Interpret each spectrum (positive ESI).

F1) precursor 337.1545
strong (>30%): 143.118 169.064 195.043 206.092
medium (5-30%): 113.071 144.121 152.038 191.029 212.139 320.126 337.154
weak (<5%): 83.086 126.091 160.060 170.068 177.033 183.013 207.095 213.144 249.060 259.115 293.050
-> Fragments with one fitting formula: 113.071 C5H9N2O+. Ranked ion formulas (unconfirmed): C12H25N4O5S+ (score 0.41, explains 81%). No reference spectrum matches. RT = 51 s

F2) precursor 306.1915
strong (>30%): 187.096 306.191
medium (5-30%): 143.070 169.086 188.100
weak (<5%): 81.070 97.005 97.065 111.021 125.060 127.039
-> Ranked ion formulas (unconfirmed): C14H28NO6+ (score 0.60, explains 77%). If C14H28NO6+: fragment formulas: 187.096 C9H15O4+, 143.070 C7H11O3+, 125.060 C7H9O2+. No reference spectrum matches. RT = 52 s

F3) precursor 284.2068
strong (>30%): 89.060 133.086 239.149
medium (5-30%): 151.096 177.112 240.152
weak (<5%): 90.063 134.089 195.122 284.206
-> Tentatively 3,6,9,12,15-Pentaoxaheptadecan-1-ol, CCOCCOCCOCCOCCOCCO (C12H26O6, [M+NH4]+). Class: Organooxygen compounds. RT = 52 s.
Fragment ions: 284.206 = C12H30NO6+ precursor; 239.149 = C10H23O6+ (loss of C2H7N); 195.122 = C8H19O5+ (loss of C4H11NO); 151.096 = C6H15O4+; 89.060 = C4H9O2+
Structure candidates for C12H26O6 [M+NH4]+, most likely first: 3,6,9,12,15-Pentaoxaheptadecan-1-ol, CCOCCOCCOCCOCCOCCO (0.55); other (0.45)

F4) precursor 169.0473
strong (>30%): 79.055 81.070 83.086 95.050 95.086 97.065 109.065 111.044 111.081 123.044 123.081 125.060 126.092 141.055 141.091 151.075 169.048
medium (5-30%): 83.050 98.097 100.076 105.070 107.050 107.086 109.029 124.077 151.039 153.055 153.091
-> Likely formula C6H10O4 ([M+Na]+, ion C6H10NaO4+). RT = 52 s

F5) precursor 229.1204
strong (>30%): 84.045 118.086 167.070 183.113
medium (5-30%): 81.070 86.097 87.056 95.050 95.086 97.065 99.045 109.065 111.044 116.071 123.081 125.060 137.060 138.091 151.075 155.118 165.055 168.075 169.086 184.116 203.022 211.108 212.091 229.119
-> Fragments with one fitting formula: 118.086 C5H12NO2+, 116.071 C5H10NO2+, 109.065 C7H9O+, 99.045 C5H7O2+, 97.065 C6H9O+, 95.086 C7H11+, 95.050 C6H7O+, 87.056 C3H7N2O+, 86.097 C5H12N+, 84.045 C4H6NO+, 81.070 C6H9+. No confident formula. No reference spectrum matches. RT = 52 s

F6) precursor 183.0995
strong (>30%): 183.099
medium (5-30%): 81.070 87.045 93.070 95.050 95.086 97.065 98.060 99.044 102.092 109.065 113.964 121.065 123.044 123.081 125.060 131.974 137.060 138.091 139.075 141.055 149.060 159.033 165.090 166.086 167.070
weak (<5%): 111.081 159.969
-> Precursor loses H2O to 165.090. Fragments with one fitting formula: 102.092 C5H12NO+, 87.045 C4H7O2+. No confident formula. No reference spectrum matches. RT = 53 s

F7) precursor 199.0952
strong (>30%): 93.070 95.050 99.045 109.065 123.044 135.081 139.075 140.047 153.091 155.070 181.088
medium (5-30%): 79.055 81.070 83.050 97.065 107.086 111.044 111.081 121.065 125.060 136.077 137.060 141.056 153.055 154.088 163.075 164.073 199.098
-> Ion formula C10H15O4+; adduct and structure open. A better scan would help confirm this. RT = 55 s.
Fragment ions: 199.098 = C10H15O4+ precursor; 163.075 = C10H11O2+ (loss of 2 H2O); 155.070 = C8H11O3+ (loss of C2H4O); 153.091 = C9H13O2+ (loss of CH2O2); 153.055 = C8H9O3+ (loss of C2H6O); 141.056 = C7H9O3+ (loss of C3H6O); 140.047 = C7H8O3+•; 139.075 = C8H11O2+ (loss of C2H4O2); 137.060 = C8H9O2+ (loss of C2H6O2); 135.081 = C9H11O+ (loss of CH2O2 + H2O); 125.060 = C7H9O2+ (loss of C3H6O2); 123.044 = C7H7O2+ (loss of C3H8O2); 121.065 = C8H9O+ (loss of C2H6O3); 111.081 = C7H11O+ (loss of C3H4O3); 111.044 = C6H7O2+ (loss of C4H8O2); 109.065 = C7H9O+ (loss of C3H6O3); 107.086 = C8H11+ (loss of C2H4O4); 99.045 = C5H7O2+; 97.065 = C6H9O+; 95.050 = C6H7O+; 93.070 = C7H9+; 83.050 = C5H7O+; 81.070 = C6H9+; 79.055 = C6H7+

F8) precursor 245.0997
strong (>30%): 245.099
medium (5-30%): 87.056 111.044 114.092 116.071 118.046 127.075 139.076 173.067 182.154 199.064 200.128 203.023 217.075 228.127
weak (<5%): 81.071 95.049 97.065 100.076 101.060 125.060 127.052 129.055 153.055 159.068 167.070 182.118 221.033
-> Tentative composition C9H18NaO6+. The call may need more than this one scan. RT = 56 s

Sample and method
Listed for the study as a whole: Homo sapiens, environmental samples
Mass spectrometer: Orbitrap (Q-Exactive)
Study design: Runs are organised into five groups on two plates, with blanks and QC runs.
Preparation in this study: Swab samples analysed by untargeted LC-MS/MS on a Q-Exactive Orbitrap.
Material: swab
